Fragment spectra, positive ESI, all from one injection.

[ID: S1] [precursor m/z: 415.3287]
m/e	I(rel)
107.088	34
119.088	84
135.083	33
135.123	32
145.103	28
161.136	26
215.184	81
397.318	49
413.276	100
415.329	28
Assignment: Losses from the precursor: H2O to 397.318. No confident formula. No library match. Eluted at 515 s.

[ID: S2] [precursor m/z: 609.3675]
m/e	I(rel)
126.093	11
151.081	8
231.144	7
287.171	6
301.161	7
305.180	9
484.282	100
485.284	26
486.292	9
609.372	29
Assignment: No confident formula. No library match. Eluted at 525 s.

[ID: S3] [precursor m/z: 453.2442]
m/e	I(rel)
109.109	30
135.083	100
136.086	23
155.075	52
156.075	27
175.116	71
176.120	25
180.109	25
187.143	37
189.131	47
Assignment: No confident formula. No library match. Eluted at 539 s.

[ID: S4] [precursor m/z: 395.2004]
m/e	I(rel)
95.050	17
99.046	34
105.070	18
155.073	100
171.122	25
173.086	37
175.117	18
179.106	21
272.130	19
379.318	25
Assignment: Small ions: 105.070 C8H9+, 95.050 C6H7O+. No confident formula. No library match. Eluted at 543 s.

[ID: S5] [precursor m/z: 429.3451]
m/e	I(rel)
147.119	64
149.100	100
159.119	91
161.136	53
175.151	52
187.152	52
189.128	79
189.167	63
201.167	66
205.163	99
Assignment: No confident formula. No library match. Eluted at 564 s.

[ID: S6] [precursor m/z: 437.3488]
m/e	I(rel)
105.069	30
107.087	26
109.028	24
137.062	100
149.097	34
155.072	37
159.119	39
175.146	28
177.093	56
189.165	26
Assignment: Small ions: 149.097 C10H13O+. No confident formula. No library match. Eluted at 579 s.

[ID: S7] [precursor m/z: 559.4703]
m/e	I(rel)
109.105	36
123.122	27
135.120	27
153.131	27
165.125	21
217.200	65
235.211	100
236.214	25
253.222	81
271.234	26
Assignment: Ion formula probably C36H63O4+. Much of the strong signal is not assigned to this ion. Eluted at 580 s.

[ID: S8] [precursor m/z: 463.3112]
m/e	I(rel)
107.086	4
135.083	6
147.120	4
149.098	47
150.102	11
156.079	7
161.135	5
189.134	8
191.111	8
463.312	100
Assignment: Small ions: 107.086 C8H11+. No confident formula. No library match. Eluted at 613 s.

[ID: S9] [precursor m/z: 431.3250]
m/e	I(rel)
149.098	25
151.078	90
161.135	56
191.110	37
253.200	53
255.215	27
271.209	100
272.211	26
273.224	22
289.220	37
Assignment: No confident formula. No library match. Eluted at 615 s.

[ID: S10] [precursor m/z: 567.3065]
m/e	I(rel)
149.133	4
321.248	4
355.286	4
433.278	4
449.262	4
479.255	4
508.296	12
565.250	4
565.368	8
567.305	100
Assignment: Small ions: 149.133 C11H17+. No confident formula. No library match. Eluted at 633 s.

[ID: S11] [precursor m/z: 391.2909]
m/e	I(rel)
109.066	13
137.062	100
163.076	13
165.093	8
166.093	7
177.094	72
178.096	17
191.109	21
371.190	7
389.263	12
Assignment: Small ions: 109.066 C7H9O+. No confident formula. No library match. Eluted at 638 s.

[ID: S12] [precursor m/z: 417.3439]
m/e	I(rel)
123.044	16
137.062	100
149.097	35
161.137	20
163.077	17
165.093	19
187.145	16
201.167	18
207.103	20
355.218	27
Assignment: Small ions: 149.097 C10H13O+. No confident formula. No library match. Eluted at 655 s.

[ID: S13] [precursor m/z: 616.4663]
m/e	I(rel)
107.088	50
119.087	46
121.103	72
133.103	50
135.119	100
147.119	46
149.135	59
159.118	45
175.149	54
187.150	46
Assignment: No confident formula. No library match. Eluted at 684 s.

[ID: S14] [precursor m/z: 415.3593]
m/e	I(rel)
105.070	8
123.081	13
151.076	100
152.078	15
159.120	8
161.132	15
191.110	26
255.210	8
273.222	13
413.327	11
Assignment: Ion formula probably C28H47O2+. A better scan would help confirm this. Confidence 0.52. Eluted at 766 s.
Peak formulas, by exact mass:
- m/z 105.070 C8H9+
- m/z 123.081 C8H11O+
- m/z 151.076 C9H11O2+
- m/z 161.132 C12H17+
- m/z 255.210 C19H27+
- m/z 273.222 C19H29O+
Ranked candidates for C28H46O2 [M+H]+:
- CC(C)=CCCC(C)CCCC(C)CCCC1(C)CCc2cc(O)c(C)c(C)c2O1, p=0.13
- CC(C)=CCCC(C)CCCC(C)CCCC1(C)CCc2c(C)c(O)cc(C)c2O1, p=0.06
- something else, p=0.81

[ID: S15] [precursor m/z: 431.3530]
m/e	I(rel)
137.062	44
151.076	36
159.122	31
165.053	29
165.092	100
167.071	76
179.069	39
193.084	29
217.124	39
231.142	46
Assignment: Ion formula probably C28H47O3+. Much of the strong signal is not assigned to this ion. Eluted at 865 s.

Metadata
The study covers: Homo sapiens, Rattus norvegicus
Mass spectrometer: maXis
Preparation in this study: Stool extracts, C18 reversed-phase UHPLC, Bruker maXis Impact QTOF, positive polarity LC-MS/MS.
Material: stool
Method: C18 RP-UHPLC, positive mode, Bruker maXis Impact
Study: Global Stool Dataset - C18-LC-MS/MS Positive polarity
